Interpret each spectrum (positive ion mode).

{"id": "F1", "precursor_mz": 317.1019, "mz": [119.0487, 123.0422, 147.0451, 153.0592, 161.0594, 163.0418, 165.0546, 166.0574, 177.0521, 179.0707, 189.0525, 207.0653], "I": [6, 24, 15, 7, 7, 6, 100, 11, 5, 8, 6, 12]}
Tentative composition C17H17O6+. The call may need more than this one scan. (p = 0.75). Eluted at 1.9 min.
Fragment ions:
- 119.0487 = C8H7O+ (loss of C9H10O5)
- 161.0594 = C10H9O2+ (loss of C7H8O4)
- 165.0546 = C9H9O3+ (loss of C8H8O3)
- 179.0707 = C10H11O3+ (loss of C7H6O3)
- 207.0653 = C11H11O4+ (loss of C6H6O2)

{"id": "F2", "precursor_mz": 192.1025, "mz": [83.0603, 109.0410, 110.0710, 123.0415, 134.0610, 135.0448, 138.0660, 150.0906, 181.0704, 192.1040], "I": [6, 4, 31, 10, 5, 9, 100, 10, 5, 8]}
Composition C11H14NO2+; not identified further. A better scan would help confirm this. Much of the strong signal is not assigned to this ion. Eluted at 2.7 min.

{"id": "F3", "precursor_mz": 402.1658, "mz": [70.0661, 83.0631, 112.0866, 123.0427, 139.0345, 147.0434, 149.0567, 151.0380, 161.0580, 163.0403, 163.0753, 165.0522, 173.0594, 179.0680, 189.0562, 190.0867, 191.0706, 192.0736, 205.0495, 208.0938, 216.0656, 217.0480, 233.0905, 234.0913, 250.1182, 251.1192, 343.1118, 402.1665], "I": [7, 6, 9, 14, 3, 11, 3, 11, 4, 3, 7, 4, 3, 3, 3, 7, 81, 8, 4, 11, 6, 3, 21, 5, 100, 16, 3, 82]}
Ion C20H24N3O6+, likely [M+H]+ of C20H23N3O6; structure open. (p = 0.79). Eluted at 3.4 min.
Fragment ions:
- 112.0866 = C5H10N3+
- 123.0427 = C5H5N3O+•
- 147.0434 = C9H7O2+
- 151.0380 = C8H7O3+
- 163.0753 = C10H11O2+
- 190.0867 = C11H12NO2+
- 191.0706 = C11H11O3+
- 205.0495 = C11H9O4+ (loss of C9H15N3O2)
- 216.0656 = C12H10NO3+ (loss of C8H14N2O3)
- 233.0905 = C12H13N2O3+ (loss of C8H11NO3)
- 250.1182 = C12H16N3O3+ (loss of C8H8O3)
- 402.1665 = C20H24N3O6+ precursor

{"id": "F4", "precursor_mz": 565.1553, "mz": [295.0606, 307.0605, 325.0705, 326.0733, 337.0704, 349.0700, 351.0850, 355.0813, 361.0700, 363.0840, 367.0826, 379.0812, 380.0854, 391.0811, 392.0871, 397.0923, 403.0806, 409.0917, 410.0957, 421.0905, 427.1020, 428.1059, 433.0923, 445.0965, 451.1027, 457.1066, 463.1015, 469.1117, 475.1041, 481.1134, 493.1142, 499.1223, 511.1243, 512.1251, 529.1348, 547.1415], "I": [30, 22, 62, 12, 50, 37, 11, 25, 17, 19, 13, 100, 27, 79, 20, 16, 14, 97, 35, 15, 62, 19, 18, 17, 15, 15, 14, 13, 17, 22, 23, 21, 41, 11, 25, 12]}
Composition C26H29O14+; not identified further. (p = 1.00). Eluted at 3.5 min.
Fragment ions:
- 295.0606 = C17H11O5+
- 307.0605 = C18H11O5+
- 325.0705 = C18H13O6+
- 337.0704 = C19H13O6+
- 351.0850 = C20H15O6+
- 355.0813 = C19H15O7+
- 367.0826 = C20H15O7+ (loss of C6H14O7)
- 397.0923 = C21H17O8+ (loss of C5H12O6)
- 403.0806 = C23H15O7+ (loss of C3H14O7)
- 421.0905 = C23H17O8+ (loss of C3H12O6)
- 427.1020 = C22H19O9+ (loss of C4H10O5)
- 433.0923 = C24H17O8+ (loss of C2H12O6)
- 445.0965 = C18H21O13+ (loss of C8H8O)
- 451.1027 = C24H19O9+ (loss of C2H10O5)
- 463.1015 = C25H19O9+ (loss of CH10O5)
- 469.1117 = C24H21O10+ (loss of C2H8O4)
- 475.1041 = C26H19O9+ (loss of H10O5)
- 481.1134 = C25H21O10+ (loss of CH8O4)
- 493.1142 = C26H21O10+ (loss of H8O4)
- 499.1223 = C25H23O11+ (loss of CH6O3)
- 511.1243 = C26H23O11+ (loss of 3 H2O)
- 529.1348 = C26H25O12+ (loss of 2 H2O)
- 547.1415 = C26H27O13+ (loss of H2O)

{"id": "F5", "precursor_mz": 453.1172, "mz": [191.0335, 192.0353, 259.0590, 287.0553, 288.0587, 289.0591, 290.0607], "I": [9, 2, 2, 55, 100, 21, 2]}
Composition C24H21O9+; not identified further. A better scan would help confirm this. Eluted at 4.0 min.

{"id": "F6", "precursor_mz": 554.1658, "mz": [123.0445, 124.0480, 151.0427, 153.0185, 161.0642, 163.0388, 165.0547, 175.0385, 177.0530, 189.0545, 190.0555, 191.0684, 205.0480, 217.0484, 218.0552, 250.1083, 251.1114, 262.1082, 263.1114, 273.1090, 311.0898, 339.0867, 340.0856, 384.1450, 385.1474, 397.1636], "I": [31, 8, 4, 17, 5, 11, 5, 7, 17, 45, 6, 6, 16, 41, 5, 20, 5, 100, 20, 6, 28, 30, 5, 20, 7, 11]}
[M+H]+ of C28H27NO11; best candidate, uncertain: Purines I-IV gallate, CCN1C(=O)CCC1c1c(O)cc(O)c2c1OC(c1ccc(O)c(O)c1)C(OC(=O)c1cc(O)c(O)c(O)c1)C2. Class: Flavonoids. (p = 0.68). Eluted at 4.0 min.
Fragment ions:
- 123.0445 = C7H7O2+
- 153.0185 = C7H5O4+
- 163.0388 = C9H7O3+
- 165.0547 = C9H9O3+
- 175.0385 = C10H7O3+
- 189.0545 = C11H9O3+
- 205.0480 = C11H9O4+
- 217.0484 = C12H9O4+
- 250.1083 = C13H16NO4+
- 262.1082 = C14H16NO4+
- 311.0898 = C18H15O5+
- 339.0867 = C19H15O6+
- 340.0856 = C11H18NO11+
- 384.1450 = C21H22NO6+ (loss of C7H6O5)
- 397.1636 = C23H25O6+ (loss of C5H3NO5)
Chance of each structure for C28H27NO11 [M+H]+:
- Purines I-IV gallate, CCN1C(=O)CCC1c1c(O)cc(O)c2c1OC(c1ccc(O)c(O)c1)C(OC(=O)c1cc(O)c(O)c(O)c1)C2 (68%)
- none of these (32%)

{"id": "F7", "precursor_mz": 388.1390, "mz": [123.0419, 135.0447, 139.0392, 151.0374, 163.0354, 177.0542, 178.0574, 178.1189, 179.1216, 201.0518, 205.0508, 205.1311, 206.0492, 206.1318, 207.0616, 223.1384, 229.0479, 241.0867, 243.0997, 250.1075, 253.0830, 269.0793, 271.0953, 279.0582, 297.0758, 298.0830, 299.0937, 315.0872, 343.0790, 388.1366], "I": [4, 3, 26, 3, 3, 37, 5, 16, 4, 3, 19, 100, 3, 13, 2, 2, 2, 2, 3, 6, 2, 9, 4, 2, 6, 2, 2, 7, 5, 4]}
Tentative composition C20H22NO7+. Eluted at 4.1 min.

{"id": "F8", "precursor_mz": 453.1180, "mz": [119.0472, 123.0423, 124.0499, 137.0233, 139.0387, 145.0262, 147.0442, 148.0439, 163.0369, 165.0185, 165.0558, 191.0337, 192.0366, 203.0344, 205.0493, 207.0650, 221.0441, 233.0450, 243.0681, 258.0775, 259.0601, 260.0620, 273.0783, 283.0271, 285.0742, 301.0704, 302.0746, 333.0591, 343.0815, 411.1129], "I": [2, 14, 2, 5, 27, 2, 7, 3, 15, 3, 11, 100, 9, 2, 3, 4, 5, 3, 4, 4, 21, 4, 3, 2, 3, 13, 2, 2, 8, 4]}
[M+H]+ of C24H20O9; best candidate, uncertain: Cinchonain-Ib, O=C1CC(c2ccc(O)c(O)c2)c2c(cc(O)c3c2OC(c2ccc(O)c(O)c2)C(O)C3)O1. (p = 0.64). Eluted at 4.3 min.
Fragment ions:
- 137.0233 = C7H5O3+
- 139.0387 = C7H7O3+
- 147.0442 = C9H7O2+
- 191.0337 = C10H7O4+
- 207.0650 = C11H11O4+
- 221.0441 = C11H9O5+
- 259.0601 = C14H11O5+ (loss of C10H10O4)
- 301.0704 = C16H13O6+ (loss of C8H8O3)
- 343.0815 = C18H15O7+ (loss of C6H6O2)
Chance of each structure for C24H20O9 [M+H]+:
- Cinchonain-Ib, O=C1CC(c2ccc(O)c(O)c2)c2c(cc(O)c3c2OC(c2ccc(O)c(O)c2)C(O)C3)O1 (64%)
- cinchonain Id, O=C1CC(c2ccc(O)c(O)c2)c2c(O)cc3c(c2O1)CC(O)C(c1ccc(O)c(O)c1)O3 (5%)
- O=C1CC(c2ccc(O)c(O)c2)c2c(cc3c(c2O)CC(O)C(c2ccc(O)c(O)c2)O3)O1 (4%)
- none of these (27%)

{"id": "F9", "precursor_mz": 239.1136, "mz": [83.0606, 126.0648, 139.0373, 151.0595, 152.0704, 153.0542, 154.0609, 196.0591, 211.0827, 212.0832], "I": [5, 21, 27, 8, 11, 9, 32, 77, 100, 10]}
[M+H]+ of C10H14N4O3; best candidate, uncertain: 8-Ethoxycaffeine, CCOc1nc2c(c(=O)n(C)c(=O)n2C)n1C. (p = 0.69). Eluted at 4.3 min.
Fragment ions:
- 83.0606 = C4H7N2+ (loss of C6H8N2O3)
- 139.0373 = C5H5N3O2+•
- 152.0704 = C8H10NO2+ (loss of C2H5N3O)
- 153.0542 = C8H9O3+ (loss of C2H6N4)
- 154.0609 = C6H8N3O2+ (loss of C4H7NO)
- 196.0591 = C7H8N4O3+•
- 211.0827 = C8H11N4O3+ (loss of C2H4)
Chance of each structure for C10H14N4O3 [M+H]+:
- 8-Ethoxycaffeine, CCOc1nc2c(c(=O)n(C)c(=O)n2C)n1C (69%)
- none of these (31%)

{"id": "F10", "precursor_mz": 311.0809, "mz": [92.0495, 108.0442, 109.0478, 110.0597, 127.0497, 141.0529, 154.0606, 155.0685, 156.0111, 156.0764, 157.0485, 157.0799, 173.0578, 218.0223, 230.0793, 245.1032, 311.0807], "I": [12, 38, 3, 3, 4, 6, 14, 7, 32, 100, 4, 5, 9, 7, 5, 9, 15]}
Likely Sulfadimethoxine, COc1cc(NS(=O)(=O)c2ccc(N)cc2)nc(OC)n1 (C12H14N4O4S, [M+H]+). Class: Benzene and substituted derivatives. (p = 0.79). Eluted at 4.4 min.
Fragment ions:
- 92.0495 = C6H6N+ (piece *c1ccc(N)cc1)
- 108.0442 = C6H6NO+
- 127.0497 = C5H7N2O2+ (loss of C7H8N2O2S)
- 154.0606 = C6H8N3O2+ (piece *Nc1cc(OC)nc(OC)n1)
- 156.0111 = C6H6NO2S+ (piece *S(=O)(=O)c1ccc(N)cc1)
- 156.0764 = C6H10N3O2+ (piece *Nc1cc(OC)nc(OC)n1)
- 218.0223 = C6H8N3O4S+ (piece *S(=O)(=O)Nc1cc(OC)nc(OC)n1)
- 245.1032 = C12H13N4O2+ (loss of H2O2S)
- 311.0807 = C12H15N4O4S+ precursor
Chance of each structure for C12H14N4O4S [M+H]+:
- Sulfadimethoxine, COc1cc(NS(=O)(=O)c2ccc(N)cc2)nc(OC)n1 (79%)
- sulphamoprine, COc1cc(OC)nc(NS(=O)(=O)c2ccc(N)cc2)n1 (9%)
- Sulfadoxine, COc1ncnc(NS(=O)(=O)c2ccc(N)cc2)c1OC (5%)
- none of these (7%)

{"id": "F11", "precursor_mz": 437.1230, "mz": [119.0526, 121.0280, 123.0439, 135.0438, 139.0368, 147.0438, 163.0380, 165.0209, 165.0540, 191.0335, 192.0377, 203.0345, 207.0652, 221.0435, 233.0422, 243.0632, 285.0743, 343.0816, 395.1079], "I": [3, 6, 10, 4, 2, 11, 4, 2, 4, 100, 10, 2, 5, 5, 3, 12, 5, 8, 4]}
Ion C24H21O8+, likely [M+H]+ of C24H20O8; structure open. (p = 0.99). Eluted at 4.5 min.
Fragment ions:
- 121.0280 = C7H5O2+
- 123.0439 = C7H7O2+
- 135.0438 = C8H7O2+
- 147.0438 = C9H7O2+
- 163.0380 = C9H7O3+
- 165.0540 = C9H9O3+
- 191.0335 = C10H7O4+
- 207.0652 = C11H11O4+
- 221.0435 = C11H9O5+
- 285.0743 = C16H13O5+ (loss of C8H8O3)
- 343.0816 = C18H15O7+ (loss of C6H6O)
Chance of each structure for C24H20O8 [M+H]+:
- O=C1CC(c2ccc(O)cc2)c2c(cc(O)c3c2OC(c2ccc(O)c(O)c2)C(O)C3)O1 (30%)
- O=C1CC(c2ccc(O)cc2)c2c(O)cc3c(c2O1)CC(O)C(c1ccc(O)c(O)c1)O3 (in silico) (9%)
- none of these (61%)

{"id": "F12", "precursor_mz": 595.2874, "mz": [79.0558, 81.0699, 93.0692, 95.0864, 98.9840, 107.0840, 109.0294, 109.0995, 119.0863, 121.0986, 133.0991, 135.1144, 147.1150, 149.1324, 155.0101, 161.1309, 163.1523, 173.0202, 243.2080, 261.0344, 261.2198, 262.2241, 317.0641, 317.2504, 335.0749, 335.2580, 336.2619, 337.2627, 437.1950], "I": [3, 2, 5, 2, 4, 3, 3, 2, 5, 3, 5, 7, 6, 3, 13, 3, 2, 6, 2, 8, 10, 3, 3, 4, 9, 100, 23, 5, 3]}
Probably LPI 18:3, C27H47O12P, as [M+H]+. (p = 0.78). Eluted at 6.3 min.
Fragment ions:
- 93.0692 = C7H9+
- 119.0863 = C9H11+
- 155.0101 = C3H8O5P+
- 173.0202 = C3H10O6P+
- 261.2198 = C18H29O+
- 335.0749 = C9H20O11P+
- 335.2580 = C21H35O3+

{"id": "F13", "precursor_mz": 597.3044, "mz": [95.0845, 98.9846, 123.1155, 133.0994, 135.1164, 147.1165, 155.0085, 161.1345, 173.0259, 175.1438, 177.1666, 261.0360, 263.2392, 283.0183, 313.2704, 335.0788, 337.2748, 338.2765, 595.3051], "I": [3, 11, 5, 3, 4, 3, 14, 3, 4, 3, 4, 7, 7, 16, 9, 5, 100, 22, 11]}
A weak lead: LPI 18:2, C27H49O12P, [M+H]+. A better scan would help confirm this. (p = 0.62). Eluted at 6.6 min.
Fragment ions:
- 98.9846 = H4O4P+
- 261.0360 = C6H14O9P+
- 337.2748 = C21H37O3+

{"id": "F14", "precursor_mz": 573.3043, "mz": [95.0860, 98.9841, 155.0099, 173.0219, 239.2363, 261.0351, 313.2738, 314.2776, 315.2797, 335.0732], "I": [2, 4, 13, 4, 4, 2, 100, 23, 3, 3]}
Probably LPI 16:0, C25H49O12P, as [M+H]+. (p = 0.90). Eluted at 6.7 min.
Fragment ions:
- 98.9841 = H4O4P+
- 155.0099 = C3H8O5P+
- 239.2363 = C16H31O+
- 313.2738 = C19H37O3+

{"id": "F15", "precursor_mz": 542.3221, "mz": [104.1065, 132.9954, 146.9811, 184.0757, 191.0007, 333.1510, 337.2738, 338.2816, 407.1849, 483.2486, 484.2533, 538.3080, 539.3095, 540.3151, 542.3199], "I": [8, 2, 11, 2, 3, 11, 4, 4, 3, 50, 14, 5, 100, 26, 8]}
Composition C26H50NNaO7P+; not identified further. Much of the strong signal is not assigned to this ion. Eluted at 6.8 min.

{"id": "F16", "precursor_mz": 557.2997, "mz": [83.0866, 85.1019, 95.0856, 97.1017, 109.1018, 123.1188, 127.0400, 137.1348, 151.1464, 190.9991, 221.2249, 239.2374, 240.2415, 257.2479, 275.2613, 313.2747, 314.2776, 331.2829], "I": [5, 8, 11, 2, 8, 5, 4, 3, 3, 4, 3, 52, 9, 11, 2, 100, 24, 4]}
A weak lead: SQMG 16:0, C25H48O11S, [M+H]+. (p = 0.66). Eluted at 6.9 min.
Fragment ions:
- 85.1019 = C6H13+
- 95.0856 = C7H11+
- 109.1018 = C8H13+
- 239.2374 = C16H31O+
- 257.2479 = C16H33O2+
- 313.2747 = C19H37O3+

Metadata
Organism: Camellia sinensis
Instrument: maXis
Study design: Untargeted LC-MS/MS metabolomics of commercial tea products (green, black, white, oolong, pu'er, matcha), comparing tea brewed in hot water for different times with ethanol-extracted dry tea leaves. Designed as a food metabolomics class project.
Treatment: no brewing (dry leaves)
Method: C18 RP-UHPLC, maXis Impact HD, ESI positive
Material: dry tea leaves
Extract: ethanol-water (19:1)
Brand: Numi
Strain: Pu'er tea
Title: Sytem wide MS class 2018 Food group 5 tea
